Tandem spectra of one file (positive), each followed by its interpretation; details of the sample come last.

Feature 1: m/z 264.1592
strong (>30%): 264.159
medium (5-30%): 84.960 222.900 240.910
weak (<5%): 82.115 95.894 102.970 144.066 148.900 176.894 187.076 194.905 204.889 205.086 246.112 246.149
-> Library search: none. No confident formula. Fragments with one fitting formula: 144.066 C6H10NO3+. Elutes at 46 s.

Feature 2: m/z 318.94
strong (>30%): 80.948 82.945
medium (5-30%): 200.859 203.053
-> Likely inorganic or metal-containing ion. Elutes at 37 s.

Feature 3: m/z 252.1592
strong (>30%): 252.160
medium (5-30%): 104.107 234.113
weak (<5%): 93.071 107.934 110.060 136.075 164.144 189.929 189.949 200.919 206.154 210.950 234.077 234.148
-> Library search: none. No confident formula. Fragments with one fitting formula: 164.144 C11H18N+, 110.060 C6H8NO+, 104.107 C5H14NO+. Possible markers: 104.107 (choline). Elutes at 88 s.

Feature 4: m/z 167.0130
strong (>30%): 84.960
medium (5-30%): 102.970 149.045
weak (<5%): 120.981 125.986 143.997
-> Likely inorganic or metal-containing ion. Elutes at 66 s.

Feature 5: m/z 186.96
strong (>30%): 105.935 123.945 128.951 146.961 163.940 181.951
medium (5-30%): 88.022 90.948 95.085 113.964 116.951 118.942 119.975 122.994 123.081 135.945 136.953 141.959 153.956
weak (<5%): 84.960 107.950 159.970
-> Likely inorganic or metal-containing ion. Elutes at 55 s.

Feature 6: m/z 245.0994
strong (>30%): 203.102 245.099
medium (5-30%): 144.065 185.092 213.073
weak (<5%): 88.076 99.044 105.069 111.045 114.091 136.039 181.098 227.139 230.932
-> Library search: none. No confident formula. Fragments with one fitting formula: 114.091 C6H12NO+, 88.076 C4H10NO+. Elutes at 86 s.

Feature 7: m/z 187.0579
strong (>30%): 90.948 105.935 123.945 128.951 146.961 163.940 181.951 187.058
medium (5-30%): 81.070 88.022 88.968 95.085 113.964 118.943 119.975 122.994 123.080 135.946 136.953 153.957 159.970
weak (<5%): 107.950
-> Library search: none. No confident formula. Elutes at 53 s.

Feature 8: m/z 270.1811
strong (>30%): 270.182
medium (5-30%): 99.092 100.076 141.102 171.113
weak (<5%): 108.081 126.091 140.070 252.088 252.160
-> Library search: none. No confident formula. Fragments with one fitting formula: 171.113 C8H15N2O2+, 141.102 C7H13N2O+, 140.070 C7H10NO2+, 126.091 C7H12NO+, 108.081 C7H10N+, 100.076 C5H10NO+, 99.092 C5H11N2+. Elutes at 41 s.

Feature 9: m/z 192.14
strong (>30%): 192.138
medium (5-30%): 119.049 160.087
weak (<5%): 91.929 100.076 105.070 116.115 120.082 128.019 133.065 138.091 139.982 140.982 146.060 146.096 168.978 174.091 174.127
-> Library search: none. No confident formula. Fragments with one fitting formula: 138.091 C8H12NO+, 100.076 C5H10NO+. Elutes at 98 s.

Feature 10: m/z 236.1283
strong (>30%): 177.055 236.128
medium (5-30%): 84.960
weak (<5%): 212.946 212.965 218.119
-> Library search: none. No confident formula. Elutes at 46 s.

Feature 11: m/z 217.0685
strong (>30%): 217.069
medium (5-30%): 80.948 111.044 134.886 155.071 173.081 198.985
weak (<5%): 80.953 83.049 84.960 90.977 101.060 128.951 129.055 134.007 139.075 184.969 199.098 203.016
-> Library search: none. No confident formula. Fragments with one fitting formula: 101.060 C5H9O2+. Elutes at 46 s.

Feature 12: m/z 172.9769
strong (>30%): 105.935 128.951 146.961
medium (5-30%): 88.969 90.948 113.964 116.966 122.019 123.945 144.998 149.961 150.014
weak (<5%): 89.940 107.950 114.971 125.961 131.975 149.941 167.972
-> Likely inorganic or metal-containing ion. Elutes at 51 s.

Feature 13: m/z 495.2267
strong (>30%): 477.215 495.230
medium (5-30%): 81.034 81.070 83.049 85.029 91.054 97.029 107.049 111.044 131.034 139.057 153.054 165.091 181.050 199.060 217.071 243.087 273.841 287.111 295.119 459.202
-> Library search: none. No confident formula. Fragments with one fitting formula: 153.054 C8H9O3+, 111.044 C6H7O2+, 107.049 C7H7O+, 97.029 C5H5O2+, 91.054 C7H7+, 85.029 C4H5O2+, 83.049 C5H7O+, 81.070 C6H9+, 81.034 C5H5O+. Possible markers: 91.054 (benzyl or tropylium). Elutes at 54 s.

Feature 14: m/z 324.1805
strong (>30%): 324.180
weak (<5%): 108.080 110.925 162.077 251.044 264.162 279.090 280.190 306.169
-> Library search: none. No confident formula. Fragments with one fitting formula: 108.080 C7H10N+. Elutes at 44 s.

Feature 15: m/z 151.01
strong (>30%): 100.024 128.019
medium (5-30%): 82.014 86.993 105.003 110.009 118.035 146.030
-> Probably not a sample metabolite as such: magnesium adduct ion, MgC3H6NO3Na+. Elutes at 36 s.

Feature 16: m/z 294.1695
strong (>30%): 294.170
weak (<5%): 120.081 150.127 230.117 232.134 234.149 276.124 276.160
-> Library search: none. No confident formula. Fragments with one fitting formula: 120.081 C8H10N+. Possible markers: 120.081 (phenylalanine immonium). Elutes at 43 s.

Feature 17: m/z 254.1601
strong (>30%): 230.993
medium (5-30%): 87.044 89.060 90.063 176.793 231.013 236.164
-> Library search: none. No confident formula. Fragments with one fitting formula: 89.060 C4H9O2+. Possible markers: 89.060 (polyethylene glycol unit). Elutes at 57 s.

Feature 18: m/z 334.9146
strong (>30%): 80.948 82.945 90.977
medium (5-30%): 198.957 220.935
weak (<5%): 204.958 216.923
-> Likely inorganic or metal-containing ion. Elutes at 36 s.

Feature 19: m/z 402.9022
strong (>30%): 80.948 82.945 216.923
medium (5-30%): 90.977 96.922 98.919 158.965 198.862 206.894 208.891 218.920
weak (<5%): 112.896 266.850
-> Likely inorganic or metal-containing ion. Elutes at 37 s.

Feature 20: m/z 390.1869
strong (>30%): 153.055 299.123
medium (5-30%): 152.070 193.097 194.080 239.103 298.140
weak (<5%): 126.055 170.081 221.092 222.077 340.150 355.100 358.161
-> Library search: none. No confident formula. Fragments with one fitting formula: 153.055 C8H9O3+, 152.070 C8H10NO2+. Elutes at 97 s.

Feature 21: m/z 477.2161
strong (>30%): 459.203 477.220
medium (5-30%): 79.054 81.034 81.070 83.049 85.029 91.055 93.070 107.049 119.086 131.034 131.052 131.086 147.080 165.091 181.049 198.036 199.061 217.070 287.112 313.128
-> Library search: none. No confident formula. Fragments with one fitting formula: 131.086 C10H11+, 131.034 C5H7O4+, 119.086 C9H11+, 107.049 C7H7O+, 93.070 C7H9+, 91.055 C7H7+, 85.029 C4H5O2+, 83.049 C5H7O+, 81.070 C6H9+, 81.034 C5H5O+, 79.054 C6H7+. Possible markers: 91.055 (benzyl or tropylium). Elutes at 61 s.

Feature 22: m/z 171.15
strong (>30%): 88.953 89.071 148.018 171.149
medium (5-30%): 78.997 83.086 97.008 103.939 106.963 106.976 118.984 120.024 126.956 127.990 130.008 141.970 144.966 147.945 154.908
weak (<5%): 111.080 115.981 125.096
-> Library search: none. No confident formula. Fragments with one fitting formula: 111.080 C7H11O+, 89.071 C3H9N2O+, 83.086 C6H11+. Elutes at 47 s.

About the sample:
Source given for the study: environmental samples
MS platform: Q Exactive
Setting: coral reef
Extract: PPL solid phase extraction
Material: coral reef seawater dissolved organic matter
Study: Coral Reef DOM - HRAMP
Keywords: Coral reef, DOM, Dissolved Organic Matter, Environmental Metabolomics
Accession: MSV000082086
